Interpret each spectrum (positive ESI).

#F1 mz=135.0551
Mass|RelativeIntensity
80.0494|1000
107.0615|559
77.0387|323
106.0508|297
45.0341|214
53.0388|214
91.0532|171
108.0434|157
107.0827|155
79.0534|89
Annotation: Tentative composition C7H7N2O+. The call may need more than this one scan. Confidence 0.84. RT 1270 s.
Peak formulas, by exact mass: 53.0388 C4H5+ (C3H2N2O lost) | 77.0387 C6H5+ (CH2N2O lost) | 79.0534 C6H7+ (CN2O lost) | 80.0494 C5H6N+ (C2HNO lost) | 108.0434 C6H6NO+ (HCN lost)

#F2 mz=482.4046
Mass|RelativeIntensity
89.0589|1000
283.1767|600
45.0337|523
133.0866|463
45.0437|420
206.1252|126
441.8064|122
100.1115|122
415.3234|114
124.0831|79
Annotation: Tentative composition C25H56NO7+. The call may need more than this one scan. Confidence 0.78. RT 1272 s.
Chance of each structure for C25H52O7 [M+NH4]+: CCCCCCCCCCCCCOCCOCCOCCOCCOCCOCCO (0.18) | CCCCCCCCCCCC(C)OCCOCCOCCOCCOCCOCCO (in silico) (0.07) | other (0.75)
Peak formulas, by exact mass: 45.0337 C2H5O+

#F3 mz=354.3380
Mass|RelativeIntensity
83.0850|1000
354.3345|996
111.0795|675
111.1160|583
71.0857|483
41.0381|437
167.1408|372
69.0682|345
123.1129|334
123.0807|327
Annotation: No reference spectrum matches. No confident formula. Low-mass fragments fit 123.0807 C8H11O+, 83.0850 C6H11+, 71.0857 C5H11+, 41.0381 C3H5+. RT 1273 s.

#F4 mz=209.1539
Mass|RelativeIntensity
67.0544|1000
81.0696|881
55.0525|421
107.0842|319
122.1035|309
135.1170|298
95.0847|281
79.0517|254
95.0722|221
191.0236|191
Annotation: Tentative composition C13H21O2+. The call may need more than this one scan. Confidence 0.57. RT 1276 s.
Peak formulas, by exact mass: 67.0544 C5H7+ | 81.0696 C6H9+ | 95.0847 C7H11+ | 135.1170 C10H15+ (C3H6O2 lost)

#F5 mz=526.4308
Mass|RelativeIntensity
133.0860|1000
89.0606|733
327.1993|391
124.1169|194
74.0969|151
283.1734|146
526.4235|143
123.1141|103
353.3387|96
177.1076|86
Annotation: Tentative composition C27H60NO8+. The call may need more than this one scan. Confidence 0.68. RT 1277 s.
Chance of each structure for C27H56O8 [M+NH4]+: CCCCCCCCCCCCCOCCOCCOCCOCCOCCOCCOCCO (0.11) | CC(C)CCCCCCCCCCOCCOCCOCCOCCOCCOCCOCCO (0.09) | other (0.80)

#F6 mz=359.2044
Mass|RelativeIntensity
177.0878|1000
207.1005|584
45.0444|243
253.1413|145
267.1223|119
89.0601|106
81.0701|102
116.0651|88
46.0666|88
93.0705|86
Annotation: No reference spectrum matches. No confident formula. Low-mass fragments fit 89.0601 C4H9O2+, 81.0701 C6H9+. RT 1289 s.

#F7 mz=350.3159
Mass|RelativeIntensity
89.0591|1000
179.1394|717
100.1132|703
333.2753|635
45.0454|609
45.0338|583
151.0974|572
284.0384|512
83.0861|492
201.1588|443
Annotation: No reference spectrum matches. No confident formula. Low-mass fragments fit 83.0861 C6H11+, 45.0338 C2H5O+. RT 1297 s.

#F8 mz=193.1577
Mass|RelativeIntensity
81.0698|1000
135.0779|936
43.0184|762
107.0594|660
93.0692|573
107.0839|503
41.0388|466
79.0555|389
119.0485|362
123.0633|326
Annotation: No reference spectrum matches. No confident formula. Low-mass fragments fit 81.0698 C6H9+, 43.0184 C2H3O+, 41.0388 C3H5+. RT 1302 s.

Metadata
Organism: Homo sapiens
MS platform: 6545 Q-TOF LC/MS
Run details: dose: 2 uL injection
Title: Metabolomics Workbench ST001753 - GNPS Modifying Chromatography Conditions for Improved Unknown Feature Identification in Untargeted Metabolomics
Tags: GNPS
Repository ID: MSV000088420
